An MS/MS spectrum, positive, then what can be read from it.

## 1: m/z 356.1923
Top (above 70% of base peak) | 131.0704 [C6H11O3+]
High (30-70%) | 99.0442 [C5H7O2+]
Mid (10-30%) | 87.0442 [C4H7O2+]; 95.0492 [C6H7O+]; 103.0756 [C5H11O2+]; 113.0599 [C6H9O2+]; 127.0392 [C6H7O3+]; 155.0339 [C7H7O4+]; 169.0499 [C8H9O4+]; 321.1340
Annotation?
Ion C14H30NO9+, likely [M+NH4]+ of C14H26O9; structure open. This scan alone may not settle the call. Elutes at 3.9 min.

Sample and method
Source given for the study: environmental samples
Acquired on: Q Exactive
Sample: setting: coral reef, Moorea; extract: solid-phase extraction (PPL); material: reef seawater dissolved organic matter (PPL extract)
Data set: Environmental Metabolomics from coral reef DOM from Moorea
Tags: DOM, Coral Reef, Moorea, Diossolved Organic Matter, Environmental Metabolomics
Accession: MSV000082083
